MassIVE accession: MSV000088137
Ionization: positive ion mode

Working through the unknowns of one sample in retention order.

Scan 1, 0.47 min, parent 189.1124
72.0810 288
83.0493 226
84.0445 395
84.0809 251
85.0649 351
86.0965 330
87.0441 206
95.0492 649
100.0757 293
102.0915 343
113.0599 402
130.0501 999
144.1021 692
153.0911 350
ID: Losses from the precursor: 2 H2O to 153.0911. Fragments with one fitting formula: 144.1021 C7H14NO2+, 130.0501 C5H8NO3+, 113.0599 C6H9O2+, 87.0441 C4H7O2+, 86.0965 C5H12N+, 85.0649 C5H9O+, 84.0809 C5H10N+, 83.0493 C5H7O+, 72.0810 C4H10N+.

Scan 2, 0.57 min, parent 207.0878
59.0496 103 C3H7O+
71.0494 329 C4H7O+
87.0441 297 C4H7O2+
89.0597 107
101.0597 77 C5H9O2+
103.0390 344
103.0753 74
108.0808 191 C7H10N+ loss of C2HN3O2
137.0461 999 C5H5N4O+ loss of C4H6O
163.0965 123
171.0654 118
184.9699 72
190.1230 59
207.0879 950 C9H11N4O2+ (precursor)
ID: Ion C9H11N4O2+, likely [M+H]+ of C9H10N4O2; structure open. (p = 0.79).
Possible structures for C9H10N4O2 [M+H]+ (probability): CC(=O)CCn1cnc2c(=O)[nH]cnc21 (in silico): 9%; CC(=O)CCn1cnc2nc[nH]c(=O)c21 (in silico): 5%; 9-(oxolan-2-yl)-1H-purin-6-one, O=c1[nH]cnc2c1ncn2C1CCCO1: 4%; 9-[(Z)-4-hydroxybut-2-enyl]-1H-purin-6-one, O=c1[nH]cnc2c1ncn2CC=CCO: 3%; something else: 79%

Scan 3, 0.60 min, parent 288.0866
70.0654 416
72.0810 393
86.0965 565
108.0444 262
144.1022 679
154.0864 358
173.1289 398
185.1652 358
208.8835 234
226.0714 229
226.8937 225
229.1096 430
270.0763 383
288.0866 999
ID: Ion formula probably C15H14NO5+.

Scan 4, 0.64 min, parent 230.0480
58.9954 56 C2H3S+
70.0654 351 C4H8N+
84.0808 70 C5H10N+
86.0965 999
115.0213 133 C5H7OS+
126.0551 350 C6H8NO2+
129.1024 60
140.0710 86 C7H10NO2+ loss of C2H2O2S
150.0550 50 C8H8NO2+ loss of CH4O2S
166.0322 80 C8H8NOS+ loss of CH2O2 + H2O
184.0429 983 C8H10NO2S+ loss of CH2O2
185.0464 99
185.0924 82
230.0480 932 C9H12NO4S+ (precursor)
ID: Ion C9H12NO4S+, likely [M+H]+ of C9H11NO4S; structure open. Class: Carboxylic acids and derivatives. (p = 0.78).
Possible structures for C9H11NO4S [M+H]+ (probability): CC1=C(C)C(=O)N(C(CS)C(=O)O)C1=O (in silico): 7%; CC1=C(O)C(=O)C2(C)SCC(C(=O)O)N12: 5%; something else: 88%

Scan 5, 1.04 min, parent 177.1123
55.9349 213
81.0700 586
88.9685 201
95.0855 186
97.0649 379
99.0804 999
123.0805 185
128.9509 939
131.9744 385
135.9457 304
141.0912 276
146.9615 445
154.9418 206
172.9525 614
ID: Ion C8H17O4+, likely [M+H]+ of C8H16O4; structure open. Much of the strong signal is not assigned to this ion.

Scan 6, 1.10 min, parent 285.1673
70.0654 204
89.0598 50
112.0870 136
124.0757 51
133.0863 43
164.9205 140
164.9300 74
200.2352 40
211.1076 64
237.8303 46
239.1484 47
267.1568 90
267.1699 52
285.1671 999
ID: Losses from the precursor: H2O to 267.1568. Fragments with one fitting formula: 133.0863 C6H13O3+, 124.0757 C7H10NO+, 112.0870 C5H10N3+, 89.0598 C4H9O2+, 70.0654 C4H8N+.

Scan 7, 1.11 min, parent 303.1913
70.0654 597 C4H8N+
90.9766 182
100.0757 66 C5H10NO+
110.0600 70 C6H8NO+
111.1170 105 C8H15+
114.0552 250 C5H8NO2+
115.0868 164 C5H11N2O+
116.0707 999 C5H10NO2+
128.0706 80 C6H10NO2+
158.0446 151 C6H8NO4+
172.0604 86 C7H10NO4+
186.0400 127
189.0871 73 C7H13N2O4+
303.1911 139 C14H27N2O5+ (precursor)
ID: Ion formula probably C14H27N2O5+. (p = 0.65).
Possible structures for C14H26N2O5 [M+H]+ (probability): 9-[[(1S)-4-amino-1-carboxybutyl]amino]-9-oxononanoic acid, NCCCC(NC(=O)CCCCCCCC(=O)O)C(=O)O: 40%; something else: 60%

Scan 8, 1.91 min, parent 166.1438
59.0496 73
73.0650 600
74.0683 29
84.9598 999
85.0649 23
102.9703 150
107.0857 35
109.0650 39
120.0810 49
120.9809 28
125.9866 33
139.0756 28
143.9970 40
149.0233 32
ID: Ion C7H20NO3+, likely [M+NH4]+ of C7H16O3; structure open. Much of the strong signal is not assigned to this ion.

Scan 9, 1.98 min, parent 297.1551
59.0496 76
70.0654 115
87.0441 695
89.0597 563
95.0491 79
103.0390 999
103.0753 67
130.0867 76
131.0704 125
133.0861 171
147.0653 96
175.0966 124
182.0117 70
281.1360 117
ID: Probably not a sample metabolite as such: magnesium adduct ion, MgC17H23NO2+. (p = 0.78)

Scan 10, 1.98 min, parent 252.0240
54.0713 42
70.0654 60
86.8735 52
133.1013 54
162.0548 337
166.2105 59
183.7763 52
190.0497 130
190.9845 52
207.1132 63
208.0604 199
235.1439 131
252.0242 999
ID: No annotation.

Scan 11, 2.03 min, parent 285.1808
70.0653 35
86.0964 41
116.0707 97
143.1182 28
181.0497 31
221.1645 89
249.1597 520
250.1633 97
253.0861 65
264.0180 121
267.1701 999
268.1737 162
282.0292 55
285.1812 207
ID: Losses from the precursor: H2O to 267.1701, 2 H2O to 249.1597. Formula candidates: C14H25N2O4+ (56% of fragment height). If right, neutral C14H24N2O4, [M+H]+. Assuming C14H25N2O4+: assigned ions: 267.1701 C14H23N2O3+, 249.1597 C14H21N2O2+, 221.1645 C13H21N2O+, 116.0707 C5H10NO2+, 86.0964 C5H12N+.

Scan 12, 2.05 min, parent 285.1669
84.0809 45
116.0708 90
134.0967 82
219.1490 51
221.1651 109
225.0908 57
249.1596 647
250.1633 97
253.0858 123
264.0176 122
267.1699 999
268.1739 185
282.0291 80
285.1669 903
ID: Fragments with one fitting formula: 134.0967 C9H12N+.

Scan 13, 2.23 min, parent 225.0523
71.0494 144 C4H7O+
93.0698 149 C7H9+
95.0491 528 C6H7O+
99.0441 999 C5H7O2+
109.0649 413 C7H9O+
123.0806 156 C8H11O+
133.1015 196
135.0806 541 C9H11O+ loss of H3KO3
151.1117 208
153.0911 335
167.0702 180 C9H11O3+ loss of H3KO
169.1222 307
175.1119 161
193.1226 119
ID: Ion formula probably C9H14KO4+. This ion alone may not settle the call. (p = 0.68)

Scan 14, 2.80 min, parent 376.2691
69.0338 377 C4H5O+
86.0965 160 C5H12N+
87.0441 164 C4H7O2+
89.0597 999 C4H9O2+
99.0441 341 C5H7O2+
133.0861 472 C6H13O3+
147.0444 148 C9H7O2+
161.0596 215 C10H9O2+
162.0674 300 C10H10O2+•
209.1172 675
277.1796 145 C17H25O3+ loss of C2H13NO3
295.1902 416 C17H27O4+ loss of C2H11NO2
301.0701 283
313.2012 150 C17H29O5+ loss of C2H9NO
ID: Ion formula probably C19H38NO6+. (p = 0.58)

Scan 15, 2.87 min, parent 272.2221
99.0440 426 C5H7O2+
109.0648 407 C7H9O+
109.1012 999 C8H13+
123.0805 308 C8H11O+
127.1120 707 C8H15O+
151.1118 333
169.0861 315
195.1016 274
209.1538 865 C13H21O2+ loss of C2H9NO
219.1016 287
227.1642 944 C13H23O3+ loss of C2H7N
237.1118 533
239.1279 299
255.1228 681
ID: Ion C15H30NO3+, likely [M+NH4]+ of C15H26O3; structure open. (p = 0.85)
